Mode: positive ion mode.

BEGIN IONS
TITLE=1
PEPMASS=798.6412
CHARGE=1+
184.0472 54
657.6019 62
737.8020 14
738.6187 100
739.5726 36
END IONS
Probably PC O-38:3, C46H88NO7P, as [M+H]+. A better scan would help confirm this. Retention 23.0 min.
Fragment ions: m/z 738.6187 C44H85NO5P+ loss of C2H4O2

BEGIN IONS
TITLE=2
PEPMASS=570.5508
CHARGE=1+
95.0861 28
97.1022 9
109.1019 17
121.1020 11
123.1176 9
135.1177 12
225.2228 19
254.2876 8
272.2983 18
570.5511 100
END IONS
Best ion formula, uncertain: C35H72NO4+. A better scan would help confirm this. Retention 22.9 min.
Fragment ions: m/z 95.0861 C7H11+; m/z 97.1022 C7H13+; m/z 109.1019 C8H13+; m/z 121.1020 C9H13+; m/z 123.1176 C9H15+; m/z 135.1177 C10H15+; m/z 225.2228 C15H29O+; m/z 570.5511 C35H72NO4+ precursor

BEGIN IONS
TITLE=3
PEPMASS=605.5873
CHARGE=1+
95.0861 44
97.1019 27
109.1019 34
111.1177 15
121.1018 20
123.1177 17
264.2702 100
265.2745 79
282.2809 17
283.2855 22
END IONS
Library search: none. Formula: undetermined. Fragments with one fitting formula: 123.1177 C9H15+, 121.1018 C9H13+, 111.1177 C8H15+, 109.1019 C8H13+, 97.1019 C7H13+, 95.0861 C7H11+. Retention 23.0 min.

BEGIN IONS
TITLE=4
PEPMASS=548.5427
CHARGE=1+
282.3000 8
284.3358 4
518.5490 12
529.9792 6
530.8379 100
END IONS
Composition C36H70NO2+; not identified further. A better scan would help confirm this. Some main peaks are unassigned, so the spectrum may be mixed. Retention 22.6 min.

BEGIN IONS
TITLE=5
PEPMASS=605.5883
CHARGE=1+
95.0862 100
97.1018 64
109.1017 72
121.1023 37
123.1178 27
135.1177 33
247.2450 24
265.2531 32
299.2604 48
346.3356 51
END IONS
Reads as inorganic or metal-containing ion. A better scan would help confirm this. Retention 22.8 min.

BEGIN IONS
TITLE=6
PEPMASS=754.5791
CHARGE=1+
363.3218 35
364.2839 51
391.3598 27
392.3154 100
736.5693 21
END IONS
Best ion formula, uncertain: C43H81NO7P+. A better scan would help confirm this. Retention 22.8 min.

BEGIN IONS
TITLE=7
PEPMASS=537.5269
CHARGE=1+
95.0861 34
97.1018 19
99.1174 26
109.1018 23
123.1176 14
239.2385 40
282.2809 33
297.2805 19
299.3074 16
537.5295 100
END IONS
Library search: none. Formula: undetermined. Fragments with one fitting formula: 123.1176 C9H15+, 109.1018 C8H13+, 99.1174 C7H15+, 97.1018 C7H13+, 95.0861 C7H11+. Retention 22.7 min.

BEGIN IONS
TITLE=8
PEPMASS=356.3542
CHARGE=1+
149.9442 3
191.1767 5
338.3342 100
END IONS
Composition C22H46NO2+; not identified further. Some main peaks are unassigned, so the spectrum may be mixed. Retention 23.0 min.

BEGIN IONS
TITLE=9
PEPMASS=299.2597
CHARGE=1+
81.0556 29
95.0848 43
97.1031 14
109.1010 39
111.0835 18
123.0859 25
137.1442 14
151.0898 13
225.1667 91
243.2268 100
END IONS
Best ion formula, uncertain: C18H35O3+. Some main peaks are unassigned, so the spectrum may be mixed. Retention 22.9 min.

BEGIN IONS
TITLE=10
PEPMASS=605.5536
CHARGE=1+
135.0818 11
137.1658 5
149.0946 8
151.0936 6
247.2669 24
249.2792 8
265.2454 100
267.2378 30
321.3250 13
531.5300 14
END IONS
Best ion formula, uncertain: C39H73O4+. A better scan would help confirm this. Some main peaks are unassigned, so the spectrum may be mixed. Retention 22.7 min.

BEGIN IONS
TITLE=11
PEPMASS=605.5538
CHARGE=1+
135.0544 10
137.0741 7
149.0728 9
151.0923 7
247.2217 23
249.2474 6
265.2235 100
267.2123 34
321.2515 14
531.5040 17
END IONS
Best ion formula, uncertain: C39H73O4+. Some main peaks are unassigned, so the spectrum may be mixed. Retention 22.5 min.

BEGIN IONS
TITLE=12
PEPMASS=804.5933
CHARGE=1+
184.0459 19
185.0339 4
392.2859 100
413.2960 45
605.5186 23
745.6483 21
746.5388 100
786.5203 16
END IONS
Composition C47H83NO7P+; not identified further. A better scan would help confirm this. Retention 22.5 min.

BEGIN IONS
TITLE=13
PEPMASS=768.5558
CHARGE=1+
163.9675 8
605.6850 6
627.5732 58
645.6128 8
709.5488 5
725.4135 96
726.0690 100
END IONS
Composition C41H80NNaO8P+; not identified further. A better scan would help confirm this. Some main peaks are unassigned, so the spectrum may be mixed. Retention 22.5 min.

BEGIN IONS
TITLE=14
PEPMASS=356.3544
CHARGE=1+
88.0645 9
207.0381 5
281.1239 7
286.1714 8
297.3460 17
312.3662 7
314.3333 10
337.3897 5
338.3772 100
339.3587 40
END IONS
Best ion formula, uncertain: C22H46NO2+. Some main peaks are unassigned, so the spectrum may be mixed. Retention 22.7 min.

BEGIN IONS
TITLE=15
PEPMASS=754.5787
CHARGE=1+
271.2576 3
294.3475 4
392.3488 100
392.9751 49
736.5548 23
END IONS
Composition C43H81NO7P+; not identified further. A better scan would help confirm this. Retention 23.0 min.

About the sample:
Organism or sample type: Homo sapiens
Acquired on: LTQ Orbitrap Velos
Treatment: viral protein NSP5 plasmid
Strain: HEK293T
Material: cells
Time: 48 h
Dataset: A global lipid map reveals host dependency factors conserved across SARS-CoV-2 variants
